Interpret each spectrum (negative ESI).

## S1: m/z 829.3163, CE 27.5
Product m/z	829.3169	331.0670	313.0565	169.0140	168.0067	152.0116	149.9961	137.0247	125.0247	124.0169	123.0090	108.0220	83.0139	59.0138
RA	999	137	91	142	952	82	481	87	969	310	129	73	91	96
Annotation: Fragments with one fitting formula: 125.0247 C6H5O3-, 83.0139 C4H3O2-, 59.0138 C2H3O2-.

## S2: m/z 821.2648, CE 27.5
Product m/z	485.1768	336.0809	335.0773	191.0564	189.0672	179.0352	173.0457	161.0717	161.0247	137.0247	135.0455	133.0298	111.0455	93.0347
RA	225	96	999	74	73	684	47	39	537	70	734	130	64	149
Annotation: Fragments with one fitting formula: 111.0455 C6H7O2-, 93.0347 C6H5O-.

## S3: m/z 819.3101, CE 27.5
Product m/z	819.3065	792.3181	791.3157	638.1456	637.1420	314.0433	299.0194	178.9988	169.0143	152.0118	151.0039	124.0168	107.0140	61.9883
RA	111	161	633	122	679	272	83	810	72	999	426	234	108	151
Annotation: Losses from the precursor: CO to 791.3157.

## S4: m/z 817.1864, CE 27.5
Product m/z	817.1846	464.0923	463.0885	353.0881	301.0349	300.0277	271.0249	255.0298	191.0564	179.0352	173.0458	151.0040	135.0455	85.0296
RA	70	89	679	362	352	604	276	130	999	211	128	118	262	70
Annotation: Best ion formula, uncertain: C37H37O21-.
Annotated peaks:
- 817.1846 C37H37O21- (precursor)
- 463.0885 C21H19O12-
- 353.0881 C16H17O9-
- 301.0349 C15H9O7-
- 300.0277 C15H8O7-•
- 191.0564 C7H11O6-
- 179.0352 C9H7O4-
- 173.0458 C7H9O5-
- 135.0455 C8H7O2-
- 85.0296 C4H5O2-

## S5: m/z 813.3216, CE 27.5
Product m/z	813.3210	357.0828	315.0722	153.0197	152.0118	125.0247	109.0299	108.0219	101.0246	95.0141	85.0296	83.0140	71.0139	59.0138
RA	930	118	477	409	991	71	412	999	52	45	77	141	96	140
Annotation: Fragments with one fitting formula: 125.0247 C6H5O3-, 109.0299 C6H5O2-, 101.0246 C4H5O3-, 85.0296 C4H5O2-, 83.0140 C4H3O2-, 71.0139 C3H3O2-, 59.0138 C2H3O2-.

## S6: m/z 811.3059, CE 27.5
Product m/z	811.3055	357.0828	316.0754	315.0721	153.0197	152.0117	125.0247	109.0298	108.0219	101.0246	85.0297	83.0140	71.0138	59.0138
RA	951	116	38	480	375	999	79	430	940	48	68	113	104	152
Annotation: Fragments with one fitting formula: 125.0247 C6H5O3-, 109.0298 C6H5O2-, 85.0297 C4H5O2-, 83.0140 C4H3O2-, 71.0138 C3H3O2-, 59.0138 C2H3O2-.

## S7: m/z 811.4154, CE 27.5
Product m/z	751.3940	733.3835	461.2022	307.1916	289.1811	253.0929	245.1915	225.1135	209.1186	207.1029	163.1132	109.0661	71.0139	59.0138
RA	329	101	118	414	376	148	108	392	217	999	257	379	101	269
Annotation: Best ion formula, uncertain: C41H63O16-.
Annotated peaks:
- 751.3940 C39H59O14- (C2H4O2 lost)
- 733.3835 C39H57O13- (C2H6O3 lost)
- 461.2022 C21H33O11-
- 307.1916 C18H27O4-
- 289.1811 C18H25O3-
- 253.0929 C9H17O8-
- 245.1915 C17H25O-
- 225.1135 C12H17O4-
- 209.1186 C12H17O3-
- 207.1029 C12H15O3-
- 163.1132 C11H15O-
- 109.0661 C7H9O-
- 71.0139 C3H3O2-
- 59.0138 C2H3O2-

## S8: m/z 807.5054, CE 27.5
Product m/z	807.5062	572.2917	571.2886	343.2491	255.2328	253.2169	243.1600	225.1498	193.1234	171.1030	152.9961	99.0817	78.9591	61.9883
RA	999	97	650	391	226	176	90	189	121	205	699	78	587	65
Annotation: Fragments with one fitting formula: 171.1030 C9H15O3-, 99.0817 C6H11O-.

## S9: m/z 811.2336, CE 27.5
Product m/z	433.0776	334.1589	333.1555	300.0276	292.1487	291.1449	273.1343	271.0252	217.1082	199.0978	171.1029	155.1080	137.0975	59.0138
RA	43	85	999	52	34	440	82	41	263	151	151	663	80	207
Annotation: Fragments with one fitting formula: 171.1029 C9H15O3-, 155.1080 C9H15O2-, 137.0975 C9H13O-, 59.0138 C2H3O2-.

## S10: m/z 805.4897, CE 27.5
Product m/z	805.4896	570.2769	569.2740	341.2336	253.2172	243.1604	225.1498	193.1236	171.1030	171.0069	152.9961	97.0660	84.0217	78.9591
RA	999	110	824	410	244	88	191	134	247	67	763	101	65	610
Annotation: Probably PI 32:2, C41H75O13P, as [M-H]-.
Annotated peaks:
- 805.4896 C41H74O13P- (precursor)
- 569.2740 C25H46O12P-
- 341.2336 C19H33O5-
- 253.2172 C16H29O2-
- 243.1604 C13H23O4-
- 225.1498 C13H21O3-
- 193.1236 C12H17O2-
- 171.1030 C9H15O3-
- 171.0069 C3H8O6P-
- 152.9961 C3H6O5P-
- 97.0660 C6H9O-
- 78.9591 O3P-

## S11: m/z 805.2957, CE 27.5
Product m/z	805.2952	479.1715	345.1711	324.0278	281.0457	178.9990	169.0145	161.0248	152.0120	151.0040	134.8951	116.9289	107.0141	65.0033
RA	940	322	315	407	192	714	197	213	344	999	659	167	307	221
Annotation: No annotation.

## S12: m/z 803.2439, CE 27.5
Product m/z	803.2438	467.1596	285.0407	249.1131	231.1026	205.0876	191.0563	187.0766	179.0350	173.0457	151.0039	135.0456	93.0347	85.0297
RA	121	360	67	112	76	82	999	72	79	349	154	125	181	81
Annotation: Fragments with one fitting formula: 93.0347 C6H5O-, 85.0297 C4H5O2-. Often a marker: 93.0347 (phenolate); isomers are possible.

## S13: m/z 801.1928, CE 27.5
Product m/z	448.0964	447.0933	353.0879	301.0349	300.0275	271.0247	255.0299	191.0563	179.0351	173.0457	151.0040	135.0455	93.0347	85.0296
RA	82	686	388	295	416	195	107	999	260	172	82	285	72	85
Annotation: Fragments with one fitting formula: 93.0347 C6H5O-, 85.0296 C4H5O2-.

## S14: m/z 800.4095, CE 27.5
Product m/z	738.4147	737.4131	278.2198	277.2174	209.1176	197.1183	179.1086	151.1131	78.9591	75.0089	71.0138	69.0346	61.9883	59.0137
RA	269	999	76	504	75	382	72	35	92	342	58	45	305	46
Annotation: Fragments with one fitting formula: 75.0089 C2H3O3-, 71.0138 C3H3O2-.

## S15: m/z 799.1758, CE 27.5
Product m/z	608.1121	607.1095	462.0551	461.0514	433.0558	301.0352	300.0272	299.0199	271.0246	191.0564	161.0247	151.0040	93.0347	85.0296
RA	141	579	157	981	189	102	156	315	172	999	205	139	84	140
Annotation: Fragments with one fitting formula: 93.0347 C6H5O-, 85.0296 C4H5O2-.

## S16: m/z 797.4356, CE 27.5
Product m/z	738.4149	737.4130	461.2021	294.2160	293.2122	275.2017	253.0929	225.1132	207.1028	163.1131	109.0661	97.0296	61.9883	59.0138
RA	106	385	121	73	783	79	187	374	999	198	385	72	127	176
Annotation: Fragments with one fitting formula: 163.1131 C11H15O-, 109.0661 C7H9O-, 97.0296 C5H5O2-, 59.0138 C2H3O2-.

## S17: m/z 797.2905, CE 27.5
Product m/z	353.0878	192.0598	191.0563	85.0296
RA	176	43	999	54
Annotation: Best ion formula, uncertain: C37H49O19-.
Annotated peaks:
- 353.0878 C16H17O9-
- 191.0563 C7H11O6-
- 85.0296 C4H5O2-

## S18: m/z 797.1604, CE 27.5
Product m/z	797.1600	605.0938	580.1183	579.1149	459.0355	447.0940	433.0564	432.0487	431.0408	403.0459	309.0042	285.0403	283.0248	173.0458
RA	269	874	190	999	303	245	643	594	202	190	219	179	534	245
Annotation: Fragments with one fitting formula: 173.0458 C7H9O5-.

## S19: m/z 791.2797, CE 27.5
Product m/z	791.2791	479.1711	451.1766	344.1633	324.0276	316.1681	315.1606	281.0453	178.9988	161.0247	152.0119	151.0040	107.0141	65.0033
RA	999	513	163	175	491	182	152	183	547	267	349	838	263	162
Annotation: Unknown.

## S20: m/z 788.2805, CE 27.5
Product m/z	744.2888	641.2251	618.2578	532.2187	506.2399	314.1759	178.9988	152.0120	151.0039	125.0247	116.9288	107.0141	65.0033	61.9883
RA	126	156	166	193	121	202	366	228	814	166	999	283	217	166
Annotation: Fragments with one fitting formula: 125.0247 C6H5O3-.

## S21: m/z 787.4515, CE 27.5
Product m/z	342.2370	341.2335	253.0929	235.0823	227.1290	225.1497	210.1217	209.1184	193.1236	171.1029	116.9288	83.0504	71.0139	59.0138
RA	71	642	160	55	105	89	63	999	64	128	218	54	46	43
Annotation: Fragments with one fitting formula: 171.1029 C9H15O3-, 83.0504 C5H7O-.

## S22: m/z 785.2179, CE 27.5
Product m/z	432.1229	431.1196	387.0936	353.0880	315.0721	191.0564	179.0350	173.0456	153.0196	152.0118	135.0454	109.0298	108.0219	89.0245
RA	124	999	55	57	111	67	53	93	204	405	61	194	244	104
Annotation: Fragments with one fitting formula: 109.0298 C6H5O2-, 89.0245 C3H5O3-.

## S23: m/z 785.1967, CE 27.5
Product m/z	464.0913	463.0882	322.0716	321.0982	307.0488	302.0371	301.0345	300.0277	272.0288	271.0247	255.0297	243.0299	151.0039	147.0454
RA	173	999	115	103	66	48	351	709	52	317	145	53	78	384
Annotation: Best ion formula, uncertain: C37H37O19-.
Annotated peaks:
- 463.0882 C21H19O12-
- 321.0982 C16H17O7-
- 300.0277 C15H8O7-•
- 243.0299 C13H7O5-
- 147.0454 C9H7O2-

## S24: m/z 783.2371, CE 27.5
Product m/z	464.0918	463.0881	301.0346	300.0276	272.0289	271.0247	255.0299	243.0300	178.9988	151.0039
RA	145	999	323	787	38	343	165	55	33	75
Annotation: Best ion formula, uncertain: C35H43O20-.
Annotated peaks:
- 463.0881 C21H19O12-
- 301.0346 C15H9O7-
- 300.0276 C15H8O7-•
- 243.0300 C13H7O5-

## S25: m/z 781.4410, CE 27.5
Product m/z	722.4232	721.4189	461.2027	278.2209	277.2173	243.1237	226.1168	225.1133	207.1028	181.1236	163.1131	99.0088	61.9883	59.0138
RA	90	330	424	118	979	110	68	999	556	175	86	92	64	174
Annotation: Best ion formula, uncertain: C41H65O14-.
Annotated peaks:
- 721.4189 C39H61O12- (C2H4O2 lost)
- 461.2027 C21H33O11-
- 277.2173 C18H29O2-
- 243.1237 C12H19O5-
- 225.1133 C12H17O4-
- 207.1028 C12H15O3-
- 181.1236 C11H17O2-
- 163.1131 C11H15O-
- 99.0088 C4H3O3-
- 59.0138 C2H3O2-

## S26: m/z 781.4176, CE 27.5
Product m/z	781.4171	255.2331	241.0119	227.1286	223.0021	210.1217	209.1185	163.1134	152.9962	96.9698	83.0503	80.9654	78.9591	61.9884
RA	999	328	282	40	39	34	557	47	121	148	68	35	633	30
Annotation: Probably PI 28:2;O2, C37H67O15P, as [M-H]-.
Annotated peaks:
- 781.4171 C37H66O15P- (precursor)
- 255.2331 C16H31O2-
- 241.0119 C6H10O8P-
- 227.1286 C12H19O4-
- 223.0021 C6H8O7P-
- 209.1185 C12H17O3-
- 163.1134 C11H15O-
- 152.9962 C3H6O5P-
- 96.9698 H2O4P-
- 83.0503 C5H7O-
- 78.9591 O3P-

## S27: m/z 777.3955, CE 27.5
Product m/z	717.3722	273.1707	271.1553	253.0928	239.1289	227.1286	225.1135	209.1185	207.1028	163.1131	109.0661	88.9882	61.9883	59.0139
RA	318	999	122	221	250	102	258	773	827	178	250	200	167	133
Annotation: Fragments with one fitting formula: 163.1131 C11H15O-, 109.0661 C7H9O-, 59.0139 C2H3O2-.

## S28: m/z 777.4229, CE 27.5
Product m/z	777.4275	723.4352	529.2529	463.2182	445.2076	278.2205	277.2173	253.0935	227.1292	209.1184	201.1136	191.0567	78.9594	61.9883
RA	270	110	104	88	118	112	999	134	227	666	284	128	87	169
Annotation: No annotation.

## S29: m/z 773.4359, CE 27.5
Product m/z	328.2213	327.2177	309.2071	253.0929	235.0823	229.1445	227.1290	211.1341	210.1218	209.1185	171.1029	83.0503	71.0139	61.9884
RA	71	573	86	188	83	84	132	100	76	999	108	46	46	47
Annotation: Best ion formula, uncertain: C39H65O15-.
Annotated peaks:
- 327.2177 C18H31O5-
- 309.2071 C18H29O4-
- 253.0929 C9H17O8-
- 235.0823 C9H15O7-
- 229.1445 C12H21O4-
- 227.1290 C12H19O4-
- 211.1341 C12H19O3-
- 209.1185 C12H17O3-
- 171.1029 C9H15O3-
- 83.0503 C5H7O-
- 71.0139 C3H3O2-

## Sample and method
Study organism: Houttuynia cordata
Mass spectrometer: Q Exactive
Study: Reference metabolome of Houttuynia cordata, several tissues, redundant spectra removed
